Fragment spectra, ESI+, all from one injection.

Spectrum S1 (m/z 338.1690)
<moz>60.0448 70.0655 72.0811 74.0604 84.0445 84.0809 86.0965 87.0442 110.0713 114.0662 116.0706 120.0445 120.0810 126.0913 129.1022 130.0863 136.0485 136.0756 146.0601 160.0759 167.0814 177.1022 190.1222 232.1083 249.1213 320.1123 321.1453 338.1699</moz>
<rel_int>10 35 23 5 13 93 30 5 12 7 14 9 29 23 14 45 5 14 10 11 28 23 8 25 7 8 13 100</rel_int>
<ion>"C2H6NO+" "C4H8N+" "C4H10N+" "C3H8NO+" "C4H6NO+" "C5H10N+" "C5H12N+" "C4H7O2+" "C5H8N3+" "C4H8N3O+" "C5H10NO2+" "C7H6NO+" "C8H10N+" "C7H12NO+" "C6H13N2O+" "C6H12NO2+" "" "C8H10NO+" "C9H8NO+ (C7H16N2O4 lost)" "C10H10NO+ (C6H14N2O4 lost)" "C8H11N2O2+ (C8H13NO3 lost)" "C10H13N2O+ (C6H11NO4 lost)" "C12H16NO+ (C4H8N2O4 lost)" "C12H14N3O2+ (C4H10O3 lost)" "" "" "C16H21N2O5+ (NH3 lost)" "precursor"</ion>
Assignment: Best ion formula, uncertain: C16H24N3O5+. This scan alone may not settle the call. tR 0.7 min.

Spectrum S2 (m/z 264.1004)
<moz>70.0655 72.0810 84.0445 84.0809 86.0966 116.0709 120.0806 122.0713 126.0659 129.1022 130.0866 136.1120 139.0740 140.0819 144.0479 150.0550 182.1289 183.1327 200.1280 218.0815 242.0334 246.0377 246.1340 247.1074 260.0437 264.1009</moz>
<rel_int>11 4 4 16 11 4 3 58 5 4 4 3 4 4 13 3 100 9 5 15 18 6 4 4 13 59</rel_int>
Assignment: Fragments with one fitting formula: 126.0659 C5H8N3O+, 86.0966 C5H12N+, 84.0809 C5H10N+, 70.0655 C4H8N+. tR 0.7 min.

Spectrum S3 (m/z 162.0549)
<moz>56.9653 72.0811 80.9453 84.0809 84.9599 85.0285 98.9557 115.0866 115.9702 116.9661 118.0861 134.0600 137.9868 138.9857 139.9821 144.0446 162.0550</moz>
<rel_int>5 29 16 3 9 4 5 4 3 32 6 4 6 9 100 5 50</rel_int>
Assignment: The ion is C9H8NO2+. This scan alone may not settle the call. Some main peaks are unassigned, so the spectrum may be mixed. tR 0.7 min.

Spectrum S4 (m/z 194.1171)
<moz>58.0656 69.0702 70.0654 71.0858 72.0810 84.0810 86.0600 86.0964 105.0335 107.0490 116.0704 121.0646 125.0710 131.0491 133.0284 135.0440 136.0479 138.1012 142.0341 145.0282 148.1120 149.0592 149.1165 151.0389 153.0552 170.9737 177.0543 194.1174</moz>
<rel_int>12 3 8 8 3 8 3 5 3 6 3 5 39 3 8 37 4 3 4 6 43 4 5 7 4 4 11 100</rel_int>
<ion>"C3H8N+ (C8H8O2 lost)" "C5H9+ (C6H7NO2 lost)" "C4H8N+ (C7H8O2 lost)" "C5H11+ (C6H5NO2 lost)" "C4H10N+ (C7H6O2 lost)" "C5H10N+ (C6H6O2 lost)" "C4H8NO+ (C7H8O lost)" "C5H12N+ (C6H4O2 lost)" "C7H5O+ (C4H11NO lost)" "C7H7O+ (C4H9NO lost)" "C5H10NO2+ (C6H6 lost)" "C8H9O+ (C3H7NO lost)" "" "C9H7O+ (C2H9NO lost)" "" "C8H7O2+ (C3H9N lost)" "" "" "" "" "C10H14N+ (CH2O2 lost)" "C9H9O2+ (C2H7N lost)" "" "" "" "" "" "precursor"</ion>
Assignment: Ion C11H16NO2+, likely [M+H]+ of C11H15NO2; structure open. tR 0.7 min.

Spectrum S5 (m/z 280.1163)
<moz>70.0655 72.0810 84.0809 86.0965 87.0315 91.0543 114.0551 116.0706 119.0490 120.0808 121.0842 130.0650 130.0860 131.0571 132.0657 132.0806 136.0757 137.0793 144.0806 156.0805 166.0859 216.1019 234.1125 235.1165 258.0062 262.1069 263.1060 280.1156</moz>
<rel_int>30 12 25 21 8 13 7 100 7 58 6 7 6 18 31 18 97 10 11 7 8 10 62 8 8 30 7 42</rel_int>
<ion>"C4H8N+" "C4H10N+" "C5H10N+ (C9H8O5 lost)" "C5H12N+ (C9H6O5 lost)" "" "C7H7+ (C7H11NO5 lost)" "C5H8NO2+ (C9H10O3 lost)" "C5H10NO2+ (C9H8O3 lost)" "C8H7O+ (C6H11NO4 lost)" "C8H10N+ (C6H8O5 lost)" "" "C9H8N+ (C5H10O5 lost)" "C6H12NO2+ (C8H6O3 lost)" "" "C5H10NO3+ (C9H8O2 lost)" "C9H10N+ (C5H8O5 lost)" "C8H10NO+ (C6H8O4 lost)" "" "C10H10N+ (C4H8O5 lost)" "C11H10N+ (C3H8O5 lost)" "C9H12NO2+ (C5H6O3 lost)" "C13H14NO2+ (CH2O2 + H2O lost)" "C13H16NO3+ (CH2O2 lost)" "" "" "C14H16NO4+ (H2O lost)" "" "precursor"</ion>
Assignment: Best ion formula, uncertain: C14H18NO5+. This scan alone may not settle the call. tR 0.7 min.

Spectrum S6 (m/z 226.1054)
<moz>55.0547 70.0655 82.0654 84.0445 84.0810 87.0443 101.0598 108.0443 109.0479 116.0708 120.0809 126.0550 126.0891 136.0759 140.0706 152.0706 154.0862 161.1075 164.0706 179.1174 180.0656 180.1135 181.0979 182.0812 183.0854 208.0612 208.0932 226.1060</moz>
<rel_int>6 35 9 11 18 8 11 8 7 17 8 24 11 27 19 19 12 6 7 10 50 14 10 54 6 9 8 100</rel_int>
<ion>"C4H7+ (C5H10NNaO4 lost)" "C4H8N+ (C5H9NaO4 lost)" "C5H8N+ (C4H9NaO4 lost)" "C4H6NO+ (C5H11NaO3 lost)" "C5H10N+ (C4H7NaO4 lost)" "C4H7O2+ (C5H10NNaO2 lost)" "C5H9O2+ (C4H8NNaO2 lost)" "C6H6NO+ (C3H11NaO3 lost)" "" "C5H10NO2+ (C4H7NaO2 lost)" "C8H10N+ (CH7NaO4 lost)" "C6H8NO2+ (C3H9NaO2 lost)" "C5H13NNaO+ (C4H4O3 lost)" "C8H10NO+ (CH7NaO3 lost)" "C7H10NO2+ (C2H7NaO2 lost)" "C8H10NO2+ (CH7NaO2 lost)" "C8H12NO2+ (CH5NaO2 lost)" "" "" "" "" "" "" "" "" "" "" "precursor"</ion>
Assignment: Ion C9H17NNaO4+, likely [M+Na]+ of C9H17NO4; structure open. Another ion of the same compound would help confirm this. tR 0.7 min.

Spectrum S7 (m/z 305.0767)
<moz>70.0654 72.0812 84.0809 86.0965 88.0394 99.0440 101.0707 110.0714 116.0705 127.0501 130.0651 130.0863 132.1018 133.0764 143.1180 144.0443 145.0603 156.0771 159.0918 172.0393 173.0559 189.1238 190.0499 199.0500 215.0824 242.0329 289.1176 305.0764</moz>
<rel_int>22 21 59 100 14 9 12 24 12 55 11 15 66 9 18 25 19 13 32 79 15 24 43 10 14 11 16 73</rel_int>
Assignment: Ion C14H13N2O6+, likely [M+H]+ of C14H12N2O6; structure open. tR 0.7 min.

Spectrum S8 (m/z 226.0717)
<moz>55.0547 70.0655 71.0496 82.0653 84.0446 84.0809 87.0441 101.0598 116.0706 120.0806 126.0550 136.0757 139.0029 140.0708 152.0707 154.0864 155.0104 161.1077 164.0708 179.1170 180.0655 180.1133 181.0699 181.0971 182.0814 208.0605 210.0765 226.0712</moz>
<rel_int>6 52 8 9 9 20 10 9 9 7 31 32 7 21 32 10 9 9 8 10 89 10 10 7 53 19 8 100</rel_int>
<ion>"C4H7+ (C6H5NO5 lost)" "C4H8N+ (C6H4O5 lost)" "C4H7O+ (C6H5NO4 lost)" "C5H8N+ (C5H4O5 lost)" "C4H6NO+ (C6H6O4 lost)" "" "C4H7O2+ (C6H5NO3 lost)" "C5H9O2+ (C5H3NO3 lost)" "" "C8H10N+ (C2H2O5 lost)" "C6H8NO2+ (C4H4O3 lost)" "C8H10NO+ (C2H2O4 lost)" "" "C7H10NO2+ (C3H2O3 lost)" "C8H10NO2+ (C2H2O3 lost)" "C8H12NO2+ (C2O3 lost)" "" "" "C9H10NO2+ (CH2O3 lost)" "" "C9H10NO3+ (CH2O2 lost)" "" "" "" "C9H12NO3+ (CO2 lost)" "C10H10NO4+ (H2O lost)" "" "precursor"</ion>
Assignment: Ion C10H12NO5+, likely [M+H]+ of C10H11NO5; structure open. tR 0.7 min.

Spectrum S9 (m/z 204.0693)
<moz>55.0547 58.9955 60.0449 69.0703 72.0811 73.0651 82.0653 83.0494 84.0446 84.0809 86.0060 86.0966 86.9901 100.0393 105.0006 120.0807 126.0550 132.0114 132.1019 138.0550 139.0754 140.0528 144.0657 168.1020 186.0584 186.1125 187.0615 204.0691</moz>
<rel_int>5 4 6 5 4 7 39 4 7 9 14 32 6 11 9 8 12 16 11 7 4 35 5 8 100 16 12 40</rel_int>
<ion>"C4H7+ (C4H7NO3S lost)" "" "C2H6NO+ (C6H8O2S lost)" "C5H9+ (C3H5NO3S lost)" "C4H10N+ (C4H4O3S lost)" "C4H9O+ (C4H5NO2S lost)" "C5H8N+ (C3H6O3S lost)" "" "C4H6NO+ (C4H8O2S lost)" "C5H10N+ (C3H4O3S lost)" "C3H4NS+ (C5H10O3 lost)" "C5H12N+ (C3H2O3S lost)" "C3H3OS+ (C5H11NO2 lost)" "C4H6NO2+ (C4H8OS lost)" "C3H5O2S+ (C5H9NO lost)" "C8H10N+ (H4O3S lost)" "C6H8NO2+ (C2H6OS lost)" "C4H6NO2S+ (C4H8O lost)" "C6H14NO2+ (C2OS lost)" "C7H8NO2+ (CH6OS lost)" "" "C7H10NS+ (CH2O2 + H2O lost)" "C6H10NO3+ (C2H4S lost)" "" "C8H12NO2S+ (H2O lost)" "" "" "precursor"</ion>
Assignment: Ion C8H14NO3S+, likely [M+H]+ of C8H13NO3S; structure open. tR 0.7 min.

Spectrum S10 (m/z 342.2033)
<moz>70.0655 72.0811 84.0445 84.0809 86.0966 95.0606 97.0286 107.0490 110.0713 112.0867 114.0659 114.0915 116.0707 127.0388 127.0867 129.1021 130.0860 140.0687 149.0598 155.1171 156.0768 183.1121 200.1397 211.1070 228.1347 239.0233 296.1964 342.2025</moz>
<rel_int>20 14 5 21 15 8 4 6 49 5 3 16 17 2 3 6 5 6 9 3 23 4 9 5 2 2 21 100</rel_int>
<ion>"C4H8N+" "C4H10N+" "C4H6NO+" "C5H10N+" "C5H12N+" "C5H7N2+" "C5H5O2+" "C7H7O+" "C5H8N3+" "C5H10N3+" "C4H8N3O+" "C6H12NO+" "C5H10NO2+" "C6H7O3+" "C6H11N2O+" "C6H13N2O+" "C6H12NO2+" "" "C9H9O2+ (C7H19N3O3 lost)" "C8H15N2O+ (C8H13NO4 lost)" "C6H10N3O2+ (C10H18O3 lost)" "C9H15N2O2+ (C7H13NO3 lost)" "C9H18N3O2+ (C7H10O3 lost)" "C10H15N2O3+ (C6H13NO2 lost)" "C10H18N3O3+ (C6H10O2 lost)" "" "C15H26N3O3+ (CH2O2 lost)" "precursor"</ion>
Assignment: Ion C16H28N3O5+, likely [M+H]+ of C16H27N3O5; structure open. This scan alone may not settle the call. tR 0.7 min.
Structure candidates for C16H27N3O5 [M+H]+, most likely first: 6% CCC(C)C(NC(=O)C1CC(O)CN1C(=O)C1CCCN1)C(=O)O (in silico); 4% CC(C)CC(NC(=O)C1CC(O)CN1C(=O)C1CCCN1)C(=O)O (in silico); 90% something else

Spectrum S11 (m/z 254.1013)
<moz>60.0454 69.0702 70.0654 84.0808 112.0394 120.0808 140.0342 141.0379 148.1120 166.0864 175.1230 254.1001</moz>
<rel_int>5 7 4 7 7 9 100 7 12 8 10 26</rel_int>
<ion>"" "C5H9+ (C7H7NO5 lost)" "C4H8N+ (C8H8O5 lost)" "C5H10N+ (C7H6O5 lost)" "C5H6NO2+ (C7H10O3 lost)" "C8H10N+ (C4H6O5 lost)" "C6H6NO3+ (C6H10O2 lost)" "" "C10H14N+ (C2H2O5 lost)" "C9H12NO2+ (C3H4O3 lost)" "" "precursor"</ion>
Assignment: Ion C12H16NO5+, likely [M+H]+ of C12H15NO5; structure open. tR 0.7 min.

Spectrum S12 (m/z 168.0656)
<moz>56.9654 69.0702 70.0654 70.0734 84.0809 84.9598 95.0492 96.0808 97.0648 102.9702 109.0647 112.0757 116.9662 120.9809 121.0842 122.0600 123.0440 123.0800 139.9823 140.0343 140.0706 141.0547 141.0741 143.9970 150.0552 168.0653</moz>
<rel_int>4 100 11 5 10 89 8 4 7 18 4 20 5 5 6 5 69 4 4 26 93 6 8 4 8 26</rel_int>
<ion>"" "C5H9+ (C3HNO3 lost)" "C4H8N+ (C4H2O3 lost)" "" "C5H10N+ (C3O3 lost)" "" "C6H7O+ (C2H3NO2 lost)" "" "C6H9O+ (C2HNO2 lost)" "" "" "C6H10NO+ (C2O2 lost)" "" "" "" "C7H8NO+ (CH2O2 lost)" "C7H7O2+ (CH3NO lost)" "" "" "C6H6NO3+ (C2H4 lost)" "C7H10NO2+ (CO lost)" "C7H9O3+ (HCN lost)" "" "" "C8H8NO2+ (H2O lost)" "precursor"</ion>
Assignment: Best ion formula, uncertain: C8H10NO3+. tR 0.7 min.

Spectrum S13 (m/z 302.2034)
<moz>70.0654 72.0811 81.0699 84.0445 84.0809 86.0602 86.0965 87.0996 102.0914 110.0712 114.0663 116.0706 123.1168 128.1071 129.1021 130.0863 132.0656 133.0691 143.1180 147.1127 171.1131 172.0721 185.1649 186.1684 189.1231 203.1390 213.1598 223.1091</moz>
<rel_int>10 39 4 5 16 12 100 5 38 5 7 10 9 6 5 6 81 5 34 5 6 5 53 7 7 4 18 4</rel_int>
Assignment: Fragments with one fitting formula: 102.0914 C5H12NO+, 86.0965 C5H12N+, 86.0602 C4H8NO+, 84.0809 C5H10N+, 72.0811 C4H10N+, 70.0654 C4H8N+. tR 0.7 min.

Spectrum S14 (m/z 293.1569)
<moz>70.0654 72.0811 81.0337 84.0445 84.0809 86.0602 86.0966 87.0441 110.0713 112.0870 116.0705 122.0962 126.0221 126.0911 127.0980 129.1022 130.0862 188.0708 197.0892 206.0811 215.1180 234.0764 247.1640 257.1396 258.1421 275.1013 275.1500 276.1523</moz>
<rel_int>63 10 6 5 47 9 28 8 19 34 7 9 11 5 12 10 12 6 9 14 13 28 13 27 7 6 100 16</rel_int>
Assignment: Fragments with one fitting formula: 122.0962 C8H12N+, 116.0705 C5H10NO2+, 87.0441 C4H7O2+, 86.0966 C5H12N+, 86.0602 C4H8NO+, 84.0809 C5H10N+, 84.0445 C4H6NO+, 81.0337 C5H5O+, 72.0811 C4H10N+, 70.0654 C4H8N+. tR 0.8 min.

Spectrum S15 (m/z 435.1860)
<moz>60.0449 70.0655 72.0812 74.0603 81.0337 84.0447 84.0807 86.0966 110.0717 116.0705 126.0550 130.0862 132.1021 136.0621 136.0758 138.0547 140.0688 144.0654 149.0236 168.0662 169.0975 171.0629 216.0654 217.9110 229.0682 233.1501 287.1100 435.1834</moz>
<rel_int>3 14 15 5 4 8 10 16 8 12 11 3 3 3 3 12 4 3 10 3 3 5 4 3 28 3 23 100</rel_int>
<ion>"C2H6NO+" "C4H8N+" "C4H10N+" "C3H8NO+" "C5H5O+" "C4H6NO+" "C5H10N+" "C5H12N+" "C5H8N3+" "C5H10NO2+" "C6H8NO2+" "C6H12NO2+" "C6H14NO2+" "" "C8H10NO+" "C7H8NO2+" "C5H11NNaO2+" "C6H10NO3+" "C8H5O3+" "C8H10NO3+" "C8H13N2O2+" "C6H12NaO4+" "C12H10NO3+" "" "C8H14NaO6+" "" "" "precursor"</ion>
Assignment: Best ion formula, uncertain: C18H28N4NaO7+. Another ion of the same compound would help confirm this. tR 0.8 min.

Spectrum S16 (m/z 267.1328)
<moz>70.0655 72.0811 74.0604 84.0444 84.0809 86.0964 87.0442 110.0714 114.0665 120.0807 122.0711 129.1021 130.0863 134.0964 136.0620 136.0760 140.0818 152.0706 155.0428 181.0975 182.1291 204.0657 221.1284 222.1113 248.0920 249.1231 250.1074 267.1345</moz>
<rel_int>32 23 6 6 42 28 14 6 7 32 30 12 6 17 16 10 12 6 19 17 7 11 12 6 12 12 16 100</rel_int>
<ion>"C4H8N+ (C9H11NO4 lost)" "C4H10N+ (C9H9NO4 lost)" "C3H8NO+ (C10H11NO3 lost)" "C4H6NO+ (C9H13NO3 lost)" "C5H10N+ (C8H9NO4 lost)" "C5H12N+ (C8H7NO4 lost)" "C4H7O2+ (C9H12N2O2 lost)" "" "" "C8H10N+ (C5H9NO4 lost)" "" "C6H13N2O+ (C7H6O3 lost)" "C6H12NO2+ (C7H7NO2 lost)" "C9H12N+ (C4H7NO4 lost)" "" "C8H10NO+ (C5H9NO3 lost)" "" "C8H10NO2+ (C5H9NO2 lost)" "" "C9H13N2O2+ (C4H6O2 lost)" "" "C11H10NO3+ (C2H9NO lost)" "C12H17N2O2+ (CH2O2 lost)" "C12H16NO3+ (CH3NO lost)" "" "C13H17N2O3+ (H2O lost)" "C13H16NO4+ (NH3 lost)" "precursor"</ion>
Assignment: Ion C13H19N2O4+, likely [M+H]+ of C13H18N2O4; structure open. This scan alone may not settle the call. tR 0.8 min.
Structure candidates for C13H18N2O4 [M+H]+, most likely first: 19% 2-(4-aminobutanoylamino)-3-(4-hydroxyphenyl)propanoic acid, NCCCC(=O)NC(Cc1ccc(O)cc1)C(=O)O; 7% CC(CC(N)=O)NC(Cc1ccc(O)cc1)C(=O)O; 74% something else

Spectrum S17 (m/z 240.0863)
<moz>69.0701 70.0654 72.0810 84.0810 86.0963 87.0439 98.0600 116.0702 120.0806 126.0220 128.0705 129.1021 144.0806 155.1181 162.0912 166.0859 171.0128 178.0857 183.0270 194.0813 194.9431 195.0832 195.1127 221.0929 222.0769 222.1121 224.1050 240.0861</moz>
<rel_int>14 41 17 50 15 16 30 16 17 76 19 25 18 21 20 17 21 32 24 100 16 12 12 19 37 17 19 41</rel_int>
<ion>"C5H9+ (C6H5NO5 lost)" "C4H8N+ (C7H6O5 lost)" "C4H10N+ (C7H4O5 lost)" "C5H10N+ (C6H4O5 lost)" "" "C4H7O2+ (C7H7NO3 lost)" "C5H8NO+ (C6H6O4 lost)" "C5H10NO2+ (C6H4O3 lost)" "C8H10N+ (C3H4O5 lost)" "" "C6H10NO2+ (C5H4O3 lost)" "" "C10H10N+ (CH4O5 lost)" "" "C10H12NO+ (CH2O4 lost)" "C9H12NO2+ (C2H2O3 lost)" "" "C10H12NO2+ (CH2O3 lost)" "" "C10H12NO3+ (CH2O2 lost)" "" "" "" "" "C11H12NO4+ (H2O lost)" "" "" "precursor"</ion>
Assignment: Ion C11H14NO5+, likely [M+H]+ of C11H13NO5; structure open. This scan alone may not settle the call. tR 0.8 min.

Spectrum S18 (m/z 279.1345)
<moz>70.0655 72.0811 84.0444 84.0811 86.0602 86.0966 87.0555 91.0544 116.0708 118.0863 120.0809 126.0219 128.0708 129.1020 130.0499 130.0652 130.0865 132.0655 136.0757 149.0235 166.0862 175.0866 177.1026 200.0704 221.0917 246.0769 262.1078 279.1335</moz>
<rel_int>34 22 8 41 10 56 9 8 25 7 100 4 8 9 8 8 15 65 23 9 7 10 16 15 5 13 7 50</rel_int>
<ion>"C4H8N+" "C4H10N+" "C4H6NO+ (C10H13NO3 lost)" "C5H10N+ (C9H9NO4 lost)" "C4H8NO+ (C10H11NO3 lost)" "C5H12N+ (C9H7NO4 lost)" "C3H7N2O+ (C11H12O3 lost)" "C7H7+ (C7H12N2O4 lost)" "C5H10NO2+ (C9H9NO2 lost)" "C5H12NO2+ (C9H7NO2 lost)" "C8H10N+ (C6H9NO4 lost)" "" "C6H10NO2+ (C8H9NO2 lost)" "C6H13N2O+ (C8H6O3 lost)" "C5H8NO3+ (C9H11NO lost)" "C9H8N+ (C5H11NO4 lost)" "C6H12NO2+ (C8H7NO2 lost)" "C5H10NO3+ (C9H9NO lost)" "C8H10NO+ (C6H9NO3 lost)" "C8H5O3+ (C6H14N2O lost)" "C9H12NO2+ (C5H7NO2 lost)" "C10H11N2O+ (C4H8O3 lost)" "C10H13N2O+ (C4H6O3 lost)" "C12H10NO2+ (C2H9NO2 lost)" "C11H13N2O3+ (C3H6O lost)" "" "C14H16NO4+ (NH3 lost)" "precursor"</ion>
Assignment: [M+H]+ of C14H18N2O4; a weak lead is NC(Cc1ccccc1)C(=O)N1CC(O)CC1C(=O)O or something close to it. Class: Carboxylic acids and derivatives. tR 0.8 min.
Structure candidates for C14H18N2O4 [M+H]+, most likely first: 39% NC(Cc1ccccc1)C(=O)N1CC(O)CC1C(=O)O; 61% something else

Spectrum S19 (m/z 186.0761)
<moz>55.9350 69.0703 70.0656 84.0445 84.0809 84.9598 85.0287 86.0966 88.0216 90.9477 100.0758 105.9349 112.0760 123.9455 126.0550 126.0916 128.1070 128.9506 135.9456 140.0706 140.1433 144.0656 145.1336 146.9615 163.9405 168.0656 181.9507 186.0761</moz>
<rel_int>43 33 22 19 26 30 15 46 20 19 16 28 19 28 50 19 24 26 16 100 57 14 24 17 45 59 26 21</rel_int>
<ion>"" "C5H9+ (C3H3NO4 lost)" "C4H8N+ (C4H4O4 lost)" "C4H6NO+ (C4H6O3 lost)" "C5H10N+ (C3H2O4 lost)" "" "C4H5O2+ (C4H7NO2 lost)" "C5H12N+ (C3O4 lost)" "" "" "C5H10NO+ (C3H2O3 lost)" "" "C6H10NO+ (C2H2O3 lost)" "" "C6H8NO2+ (C2H4O2 lost)" "" "" "" "" "C7H10NO2+ (CH2O2 lost)" "" "C6H10NO3+ (C2H2O lost)" "" "" "" "C8H10NO3+ (H2O lost)" "" "precursor"</ion>
Assignment: Ion C8H12NO4+, likely [M+H]+ of C8H11NO4; structure open. tR 0.8 min.

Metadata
Sample origin: Mus musculus
MS platform: Q Exactive
Study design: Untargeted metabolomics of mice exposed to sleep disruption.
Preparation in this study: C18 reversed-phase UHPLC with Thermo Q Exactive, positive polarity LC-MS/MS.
Strain: C57BL/6N
Treatment: sleep disruption (group not specified)
Method: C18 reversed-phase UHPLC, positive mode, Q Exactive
Project: ONR MouseStudy
